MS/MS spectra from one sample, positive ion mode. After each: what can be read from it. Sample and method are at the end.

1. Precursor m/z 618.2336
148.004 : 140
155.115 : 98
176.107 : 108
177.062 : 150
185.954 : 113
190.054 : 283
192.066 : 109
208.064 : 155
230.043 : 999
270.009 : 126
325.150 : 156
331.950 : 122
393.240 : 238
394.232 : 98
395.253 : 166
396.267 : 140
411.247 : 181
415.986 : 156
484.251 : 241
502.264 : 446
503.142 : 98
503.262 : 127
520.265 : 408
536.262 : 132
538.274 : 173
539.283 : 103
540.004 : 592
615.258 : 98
Ion formula probably C26H45NNaO10S2+. Likely class: Steroids and steroid derivatives. Retention time: 5.7 min.
Annotated peaks: 176.107 = C11H14NO+; 177.062 = C10H11NS+•; 190.054 = C7H12NO3S+; 192.066 = C10H10NO3+; 208.064 = C7H14NO4S+; 538.274 = C26H43NaO10+•; 539.283 = C26H44NaO10+ (HNS2 lost)

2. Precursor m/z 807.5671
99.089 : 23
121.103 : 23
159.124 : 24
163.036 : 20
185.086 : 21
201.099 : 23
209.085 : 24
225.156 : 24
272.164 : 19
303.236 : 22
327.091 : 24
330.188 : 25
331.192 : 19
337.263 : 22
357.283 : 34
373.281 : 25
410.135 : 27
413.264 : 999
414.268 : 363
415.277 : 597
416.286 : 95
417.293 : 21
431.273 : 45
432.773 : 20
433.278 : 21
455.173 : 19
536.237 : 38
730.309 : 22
Ion formula C48H80NaO8+; adduct and structure open. A better scan would help confirm this. Retention time: 5.9 min.
Annotated peaks: 413.264 = C24H38NaO4+

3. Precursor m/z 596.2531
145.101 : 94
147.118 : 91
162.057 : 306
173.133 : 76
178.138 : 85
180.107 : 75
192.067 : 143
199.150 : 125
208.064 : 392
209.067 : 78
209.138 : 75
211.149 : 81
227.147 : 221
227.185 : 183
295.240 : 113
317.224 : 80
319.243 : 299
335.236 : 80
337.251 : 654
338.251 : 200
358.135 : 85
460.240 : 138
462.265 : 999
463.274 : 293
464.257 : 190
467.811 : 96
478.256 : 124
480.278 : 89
[M+H]+ of C26H45NO10S2; a weak lead is 3-Sulfocholyltaurine, CC(CCC(=O)NCCS(=O)(=O)O)C1CCC2C3C(O)CC4CC(OS(=O)(=O)O)CCC4(C)C3CC(O)C12C or something close to it. Likely class: Steroids and steroid derivatives. Retention time: 5.9 min.
Annotated peaks: 145.101 = C11H13+; 147.118 = C11H15+; 173.133 = C13H17+; 208.064 = C7H14NO4S+; 211.149 = C16H19+; 227.147 = C13H23OS+; 295.240 = C22H31+; 319.243 = C24H31+; 335.236 = C24H31O+; 337.251 = C24H33O+; 338.251 = C20H36NOS+; 358.135 = C13H28NO6S2+; 463.274 = C23H43O7S+ (C3H3NO3S lost); 478.256 = C26H38O8+•; 480.278 = C22H42NO10+ (C4H4S2 lost)
Chance of each structure for C26H45NO10S2 [M+H]+: 0.36 3-Sulfocholyltaurine, CC(CCC(=O)NCCS(=O)(=O)O)C1CCC2C3C(O)CC4CC(OS(=O)(=O)O)CCC4(C)C3CC(O)C12C; 0.07 CC(CCC(=O)NCCS(=O)(=O)O)C1CCC2C3C(O)CC4CC(O)CCC4(C)C3CC(OS(=O)(=O)O)C12C (in silico); 0.06 CC(CCC(=O)NCCS(=O)(=O)O)C1CCC2C3C(OS(=O)(=O)O)CC4CC(O)CCC4(C)C3CC(O)C12C; 0.51 not listed

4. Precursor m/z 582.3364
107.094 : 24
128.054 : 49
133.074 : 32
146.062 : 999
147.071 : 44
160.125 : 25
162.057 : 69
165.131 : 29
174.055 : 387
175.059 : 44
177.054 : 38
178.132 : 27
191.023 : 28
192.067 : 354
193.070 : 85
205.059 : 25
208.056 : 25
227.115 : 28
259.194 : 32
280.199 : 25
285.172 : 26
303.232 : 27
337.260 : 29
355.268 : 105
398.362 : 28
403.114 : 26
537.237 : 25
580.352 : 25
Ion formula probably C34H48NO7+. Some main peaks are unassigned, so the spectrum may be mixed. Retention time: 5.9 min.

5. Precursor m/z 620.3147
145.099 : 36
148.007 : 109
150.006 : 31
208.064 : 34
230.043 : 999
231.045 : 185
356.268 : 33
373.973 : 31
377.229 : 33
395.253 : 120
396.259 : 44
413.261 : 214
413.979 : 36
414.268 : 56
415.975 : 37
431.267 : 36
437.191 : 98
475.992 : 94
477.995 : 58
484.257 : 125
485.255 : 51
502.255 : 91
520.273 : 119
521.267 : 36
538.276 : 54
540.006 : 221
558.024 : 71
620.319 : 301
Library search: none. Ranked ion formulas (unconfirmed): C29H51NO11P+ 0.08. Retention time: 6.0 min.

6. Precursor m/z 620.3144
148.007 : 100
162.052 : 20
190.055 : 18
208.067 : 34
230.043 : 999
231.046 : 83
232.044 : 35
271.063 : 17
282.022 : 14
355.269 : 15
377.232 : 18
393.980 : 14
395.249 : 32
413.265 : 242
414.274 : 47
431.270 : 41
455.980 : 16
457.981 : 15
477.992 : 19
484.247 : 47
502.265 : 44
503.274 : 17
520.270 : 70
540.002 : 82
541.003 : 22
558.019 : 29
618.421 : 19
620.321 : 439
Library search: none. Ranked ion formulas (unconfirmed): C29H51NO11P+ 0.13. Retention time: 6.1 min.

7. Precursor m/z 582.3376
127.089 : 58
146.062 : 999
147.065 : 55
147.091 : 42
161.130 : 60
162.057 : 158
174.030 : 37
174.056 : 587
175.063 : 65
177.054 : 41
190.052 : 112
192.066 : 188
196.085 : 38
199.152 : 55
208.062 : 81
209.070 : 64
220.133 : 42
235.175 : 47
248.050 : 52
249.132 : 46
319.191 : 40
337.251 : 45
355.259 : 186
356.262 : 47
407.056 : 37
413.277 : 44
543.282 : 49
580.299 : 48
Ion formula C34H48NO7+; adduct and structure open. A better scan would help confirm this. Some main peaks are unassigned, so the spectrum may be mixed. Retention time: 6.1 min.

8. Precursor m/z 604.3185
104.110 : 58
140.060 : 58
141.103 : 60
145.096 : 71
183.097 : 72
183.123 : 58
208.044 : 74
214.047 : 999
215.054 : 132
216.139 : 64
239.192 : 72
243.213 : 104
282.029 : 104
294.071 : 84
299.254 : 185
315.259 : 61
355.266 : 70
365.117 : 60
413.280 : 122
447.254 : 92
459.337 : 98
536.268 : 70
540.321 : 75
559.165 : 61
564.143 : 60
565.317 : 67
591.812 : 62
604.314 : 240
Ion formula probably C34H47NNaO7+. This ion alone may not settle the call. Retention time: 6.1 min.
Annotated peaks: 208.044 = C4H11NNaO7+; 214.047 = C10H9NNaO3+; 216.139 = C14H18NO+; 355.266 = C24H35O2+; 413.280 = C28H38NaO+ (C6H9NO6 lost)

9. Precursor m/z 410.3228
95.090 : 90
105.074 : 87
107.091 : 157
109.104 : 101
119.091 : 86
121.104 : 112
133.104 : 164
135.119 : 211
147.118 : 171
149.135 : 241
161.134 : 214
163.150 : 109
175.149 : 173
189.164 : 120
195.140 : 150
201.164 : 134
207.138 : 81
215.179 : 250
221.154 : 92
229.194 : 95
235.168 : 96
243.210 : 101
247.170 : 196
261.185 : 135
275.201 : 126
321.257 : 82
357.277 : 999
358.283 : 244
[M+NH4]+ of C24H40O4; a weak lead is ChenoDeoxyCholic acid, CC(CCC(=O)O)C1CCC2C3C(O)CC4CC(O)CCC4(C)C3CCC12C or something close to it. Likely class: Steroids and steroid derivatives. Retention time: 6.2 min.
Annotated peaks: 147.118 = C11H15+; 161.134 = C12H17+; 175.149 = C13H19+; 189.164 = C14H21+; 195.140 = C12H19O2+; 201.164 = C15H21+; 207.138 = C13H19O2+; 215.179 = C16H23+ (C8H21NO4 lost); 221.154 = C14H21O2+ (C10H23NO2 lost); 235.168 = C15H23O2+ (C9H21NO2 lost); 321.257 = C24H33+ (H11NO4 lost); 357.277 = C24H37O2+ (2 H2O + NH3 lost)
Chance of each structure for C24H40O4 [M+NH4]+: 0.07 Deoxycholic acid, CC(CCC(=O)O)C1CCC2C3CCC4CC(O)CCC4(C)C3CC(O)C12C; 0.03 ChenoDeoxyCholic acid, CC(CCC(=O)O)C1CCC2C3C(O)CC4CC(O)CCC4(C)C3CCC12C; 0.90 not listed

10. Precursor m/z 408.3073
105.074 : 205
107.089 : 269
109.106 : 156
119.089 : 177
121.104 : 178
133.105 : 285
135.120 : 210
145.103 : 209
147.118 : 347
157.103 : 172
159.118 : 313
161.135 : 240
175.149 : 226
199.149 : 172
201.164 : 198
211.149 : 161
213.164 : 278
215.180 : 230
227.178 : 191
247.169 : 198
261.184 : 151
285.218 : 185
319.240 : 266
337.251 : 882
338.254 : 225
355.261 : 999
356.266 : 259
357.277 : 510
Ion formula C24H42NO4+; adduct and structure open. A better scan would help confirm this. Retention time: 6.3 min.

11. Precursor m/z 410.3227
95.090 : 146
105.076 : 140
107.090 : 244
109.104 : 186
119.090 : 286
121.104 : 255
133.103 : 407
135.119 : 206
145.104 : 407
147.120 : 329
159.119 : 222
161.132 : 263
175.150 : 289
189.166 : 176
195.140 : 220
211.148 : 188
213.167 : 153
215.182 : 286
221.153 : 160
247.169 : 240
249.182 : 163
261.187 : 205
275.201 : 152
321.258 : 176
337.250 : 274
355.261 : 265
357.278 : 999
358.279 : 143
Ion formula probably C24H44NO4+. A better scan would help confirm this. Some main peaks are unassigned, so the spectrum may be mixed. Retention time: 6.3 min.

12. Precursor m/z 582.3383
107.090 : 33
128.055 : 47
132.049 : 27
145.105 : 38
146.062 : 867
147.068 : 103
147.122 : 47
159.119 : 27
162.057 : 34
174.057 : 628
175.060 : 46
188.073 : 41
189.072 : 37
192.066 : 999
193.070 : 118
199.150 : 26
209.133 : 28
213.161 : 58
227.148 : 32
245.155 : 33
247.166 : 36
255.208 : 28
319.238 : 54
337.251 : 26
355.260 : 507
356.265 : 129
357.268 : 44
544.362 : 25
Ion formula C34H48NO7+; adduct and structure open. A better scan would help confirm this. Retention time: 6.3 min.

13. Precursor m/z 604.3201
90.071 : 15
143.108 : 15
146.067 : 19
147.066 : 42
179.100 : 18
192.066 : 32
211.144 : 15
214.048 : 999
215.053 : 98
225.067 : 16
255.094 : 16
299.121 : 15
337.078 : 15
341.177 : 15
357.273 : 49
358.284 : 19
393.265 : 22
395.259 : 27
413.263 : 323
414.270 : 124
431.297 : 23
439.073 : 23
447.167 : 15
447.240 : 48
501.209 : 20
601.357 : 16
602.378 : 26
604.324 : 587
Ion formula probably C34H47NNaO7+. Retention time: 6.3 min.
Annotated peaks: 147.066 = C6H11O4+; 214.048 = C10H9NNaO3+; 604.324 = C34H47NNaO7+ (precursor)
Chance of each structure for C34H47NO7 [M+Na]+: 0.23 CC(CCC(=O)O)C1CCC2C3C(O)CC4CC(OC(=O)CC5C(=O)Nc6ccccc65)CCC4(C)C3CC(O)C12C (in silico); 0.77 not listed

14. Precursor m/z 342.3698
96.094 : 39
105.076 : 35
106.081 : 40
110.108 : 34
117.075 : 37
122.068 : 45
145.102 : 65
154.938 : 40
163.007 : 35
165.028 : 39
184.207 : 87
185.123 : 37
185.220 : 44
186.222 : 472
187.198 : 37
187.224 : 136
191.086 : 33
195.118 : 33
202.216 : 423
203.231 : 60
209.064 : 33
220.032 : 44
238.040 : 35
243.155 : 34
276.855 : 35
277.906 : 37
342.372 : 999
Ion formula probably C22H48NO+. A better scan would help confirm this. Retention time: 6.3 min.
Annotated peaks: 184.207 = C12H26N+ (C10H22O lost); 186.222 = C12H28N+ (C10H20O lost); 202.216 = C12H28NO+ (C10H20 lost); 342.372 = C22H48NO+ (precursor)

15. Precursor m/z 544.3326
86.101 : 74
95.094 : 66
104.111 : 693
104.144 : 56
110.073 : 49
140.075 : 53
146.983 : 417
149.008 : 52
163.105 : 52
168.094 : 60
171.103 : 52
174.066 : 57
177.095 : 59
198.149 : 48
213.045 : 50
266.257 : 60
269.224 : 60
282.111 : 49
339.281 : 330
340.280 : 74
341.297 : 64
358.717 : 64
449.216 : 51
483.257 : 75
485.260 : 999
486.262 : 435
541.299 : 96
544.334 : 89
Ion formula C26H52NNaO7P+; adduct and structure open. A better scan would help confirm this. Retention time: 6.8 min.

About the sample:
Species: Mus musculus
Acquired on: maXis 4G
Study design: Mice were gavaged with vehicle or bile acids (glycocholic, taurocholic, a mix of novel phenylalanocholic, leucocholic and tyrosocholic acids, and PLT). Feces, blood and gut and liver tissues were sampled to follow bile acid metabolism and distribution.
Run details: material: feces; treatment: PLT bile acid gavage; extract: methanol-water (7:3)
Dataset: Bile acids gavage experiment
